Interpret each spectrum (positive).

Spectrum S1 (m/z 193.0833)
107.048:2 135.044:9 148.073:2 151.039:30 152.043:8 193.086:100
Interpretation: Tentative composition C11H13O3+. RT = 151 s.
Peak formulas, by exact mass: 107.048: C7H7O+ (loss of C4H6O2); 135.044: C8H7O2+ (loss of C3H6O); 151.039: C8H7O3+ (loss of C3H6); 193.086: precursor

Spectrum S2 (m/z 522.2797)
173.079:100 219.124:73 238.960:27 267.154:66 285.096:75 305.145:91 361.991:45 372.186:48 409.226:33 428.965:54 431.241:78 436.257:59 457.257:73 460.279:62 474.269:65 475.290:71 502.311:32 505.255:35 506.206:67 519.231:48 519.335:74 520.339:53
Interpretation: Losses from the precursor: NH3 to 505.255. Tentative formulas, best first: C26H40N3O8+ (score 0.09, explains 66%). RT = 163 s

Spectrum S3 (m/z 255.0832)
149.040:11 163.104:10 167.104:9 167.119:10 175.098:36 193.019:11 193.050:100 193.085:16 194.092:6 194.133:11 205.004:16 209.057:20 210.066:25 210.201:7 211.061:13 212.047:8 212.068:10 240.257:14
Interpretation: The ion is C12H15O6+. This scan alone may not settle the call. RT = 170 s

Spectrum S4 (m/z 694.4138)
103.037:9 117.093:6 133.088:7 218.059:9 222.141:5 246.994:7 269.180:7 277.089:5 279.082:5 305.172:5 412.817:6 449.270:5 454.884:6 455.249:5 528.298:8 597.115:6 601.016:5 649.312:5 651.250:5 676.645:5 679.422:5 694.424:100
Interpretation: By mass alone: 117.093 C6H13O2+, 103.037 C4H7O3+. Tentative formulas, best first: C37H60NO11+ (score 0.13, explains 61%). RT = 184 s

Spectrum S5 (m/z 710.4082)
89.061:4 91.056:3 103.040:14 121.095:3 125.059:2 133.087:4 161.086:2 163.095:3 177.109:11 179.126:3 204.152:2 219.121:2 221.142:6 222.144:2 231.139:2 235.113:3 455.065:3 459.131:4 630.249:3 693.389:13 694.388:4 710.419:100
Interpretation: By mass alone: 121.095 C4H13N2O2+, 89.061 C4H9O2+. Tentative formulas, best first: C33H56N7O10+ (score 0.15, explains 88%). RT = 187 s

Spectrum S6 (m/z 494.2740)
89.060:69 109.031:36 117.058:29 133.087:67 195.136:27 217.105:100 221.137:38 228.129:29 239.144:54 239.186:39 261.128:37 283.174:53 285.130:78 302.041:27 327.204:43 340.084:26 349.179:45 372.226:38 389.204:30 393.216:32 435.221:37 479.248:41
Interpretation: By mass alone: 89.060 C4H9O2+. Tentative formulas, best first: C26H40NO8+ (score 0.41, explains 91%). RT = 191 s

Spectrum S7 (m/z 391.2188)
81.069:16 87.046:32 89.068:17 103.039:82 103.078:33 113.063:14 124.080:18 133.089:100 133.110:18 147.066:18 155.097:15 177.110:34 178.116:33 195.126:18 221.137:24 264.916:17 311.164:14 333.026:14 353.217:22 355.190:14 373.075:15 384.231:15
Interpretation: By mass alone: 87.046 C4H7O2+. RT = 194 s

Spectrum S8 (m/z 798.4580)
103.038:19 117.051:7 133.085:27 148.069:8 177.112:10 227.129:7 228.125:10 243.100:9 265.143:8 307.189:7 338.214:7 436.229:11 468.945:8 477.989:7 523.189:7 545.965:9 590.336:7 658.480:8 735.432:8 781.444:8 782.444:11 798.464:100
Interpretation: By mass alone: 103.038 C4H7O3+. RT = 194 s

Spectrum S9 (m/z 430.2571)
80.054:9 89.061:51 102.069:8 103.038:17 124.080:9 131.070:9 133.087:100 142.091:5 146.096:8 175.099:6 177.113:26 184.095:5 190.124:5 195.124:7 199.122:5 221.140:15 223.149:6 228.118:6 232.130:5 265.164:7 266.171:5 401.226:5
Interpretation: By mass alone: 103.038 C4H7O3+, 89.061 C4H9O2+. RT = 198 s

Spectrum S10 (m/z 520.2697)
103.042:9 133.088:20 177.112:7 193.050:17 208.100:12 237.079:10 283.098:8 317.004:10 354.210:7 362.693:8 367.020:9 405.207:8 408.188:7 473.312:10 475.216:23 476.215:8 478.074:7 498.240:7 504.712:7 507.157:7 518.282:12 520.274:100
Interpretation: Losses from the precursor: C2H7N to 475.216. Tentative formulas, best first: C31H38NO6+ (score 0.15, explains 53%). RT = 205 s

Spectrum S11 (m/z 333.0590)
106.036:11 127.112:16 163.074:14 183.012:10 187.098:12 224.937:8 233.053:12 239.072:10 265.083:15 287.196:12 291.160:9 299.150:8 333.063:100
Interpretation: Tentative composition C12H14N4NaO4S+. Another ion of the same compound would help confirm this. RT = 210 s

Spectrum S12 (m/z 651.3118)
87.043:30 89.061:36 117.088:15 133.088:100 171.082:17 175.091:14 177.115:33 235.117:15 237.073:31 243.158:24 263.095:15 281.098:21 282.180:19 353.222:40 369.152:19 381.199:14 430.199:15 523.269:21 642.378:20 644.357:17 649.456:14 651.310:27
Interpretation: By mass alone: 89.061 C4H9O2+, 87.043 C4H7O2+. RT = 220 s

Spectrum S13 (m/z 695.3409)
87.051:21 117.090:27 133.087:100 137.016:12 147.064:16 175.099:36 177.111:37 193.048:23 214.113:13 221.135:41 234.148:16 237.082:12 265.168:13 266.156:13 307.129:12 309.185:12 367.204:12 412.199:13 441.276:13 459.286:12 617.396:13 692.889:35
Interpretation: Tentative composition C32H55O16+. Another ion of the same compound would help confirm this. RT = 223 s.
Peak formulas, by exact mass: 117.090: C6H13O2+; 133.087: C6H13O3+; 147.064: C6H11O4+; 177.111: C8H17O4+; 193.048: C10H9O4+; 221.135: C17H17+; 307.129: C20H19O3+; 309.185: C21H25O2+; 367.204: C27H27O+

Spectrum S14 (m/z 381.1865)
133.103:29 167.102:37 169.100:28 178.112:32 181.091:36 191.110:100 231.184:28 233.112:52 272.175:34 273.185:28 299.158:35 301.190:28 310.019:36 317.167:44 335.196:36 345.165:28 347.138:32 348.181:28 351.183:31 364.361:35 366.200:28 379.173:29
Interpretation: Losses from the precursor: 2 H2O to 345.165, CH2O2 + H2O to 317.167. RT = 227 s

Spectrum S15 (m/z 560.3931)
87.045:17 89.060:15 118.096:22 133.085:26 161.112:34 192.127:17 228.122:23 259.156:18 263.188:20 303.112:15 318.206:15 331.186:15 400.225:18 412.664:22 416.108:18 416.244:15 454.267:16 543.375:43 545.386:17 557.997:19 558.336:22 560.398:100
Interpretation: By mass alone: 118.096 C4H12N3O+, 89.060 C4H9O2+, 87.045 C4H7O2+. RT = 235 s

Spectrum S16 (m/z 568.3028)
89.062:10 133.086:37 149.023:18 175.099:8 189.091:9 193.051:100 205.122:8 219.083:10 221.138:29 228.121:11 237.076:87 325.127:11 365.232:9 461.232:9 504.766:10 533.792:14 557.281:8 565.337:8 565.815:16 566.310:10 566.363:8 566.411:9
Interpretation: No annotation. RT = 241 s

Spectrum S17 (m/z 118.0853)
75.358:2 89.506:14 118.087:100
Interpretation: Tentative composition C5H12NO2+. This scan alone may not settle the call. RT = 248 s

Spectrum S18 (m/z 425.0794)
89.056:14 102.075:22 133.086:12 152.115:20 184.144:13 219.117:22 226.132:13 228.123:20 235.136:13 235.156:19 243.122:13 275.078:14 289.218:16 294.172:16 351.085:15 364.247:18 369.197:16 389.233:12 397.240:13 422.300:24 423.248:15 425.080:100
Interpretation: The ion is C20H18NaO9+. Another ion of the same compound would help confirm this. Much of the strong signal is not assigned to this ion. RT = 251 s

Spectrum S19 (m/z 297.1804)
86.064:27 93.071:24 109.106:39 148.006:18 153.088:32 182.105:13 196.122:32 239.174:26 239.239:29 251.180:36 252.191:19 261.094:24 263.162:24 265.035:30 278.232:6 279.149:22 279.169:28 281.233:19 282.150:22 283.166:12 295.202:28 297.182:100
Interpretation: Losses from the precursor: H2O to 279.169. By mass alone: 93.071 C7H9+. RT = 260 s

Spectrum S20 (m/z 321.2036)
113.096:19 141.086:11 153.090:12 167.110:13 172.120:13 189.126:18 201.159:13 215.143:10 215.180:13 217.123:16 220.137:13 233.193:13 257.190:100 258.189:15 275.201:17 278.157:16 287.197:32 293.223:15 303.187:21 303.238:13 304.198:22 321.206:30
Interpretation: Tentative composition C19H29O4+. This scan alone may not settle the call. RT = 272 s

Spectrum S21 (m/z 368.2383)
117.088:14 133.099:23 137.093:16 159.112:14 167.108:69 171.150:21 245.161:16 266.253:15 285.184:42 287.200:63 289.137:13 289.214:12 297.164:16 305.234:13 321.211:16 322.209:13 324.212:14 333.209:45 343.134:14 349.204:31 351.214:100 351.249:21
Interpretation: Tentative composition C20H34NO5+. This scan alone may not settle the call. RT = 281 s.
Peak formulas, by exact mass: 133.099: C10H13+; 167.108: C10H15O2+; 285.184: C19H25O2+ (loss of CH9NO3); 287.200: C19H27O2+ (loss of CH7NO3); 289.214: C19H29O2+ (loss of CH5NO3); 333.209: C20H29O4+ (loss of H2O + NH3); 351.214: C20H31O5+ (loss of NH3)

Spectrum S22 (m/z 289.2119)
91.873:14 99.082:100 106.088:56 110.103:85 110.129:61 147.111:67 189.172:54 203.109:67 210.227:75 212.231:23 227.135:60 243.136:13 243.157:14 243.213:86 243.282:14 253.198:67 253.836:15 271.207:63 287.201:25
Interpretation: By mass alone: 147.111 C6H15N2O2+, 106.088 C4H12NO2+. RT = 288 s

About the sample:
Source: Homo sapiens
Mass spectrometer: maXis
Preparation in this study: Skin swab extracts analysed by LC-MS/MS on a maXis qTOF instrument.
Sample metadata: material: skin swab extract
Study: skin swabs
Keywords: skin swabs, lesions
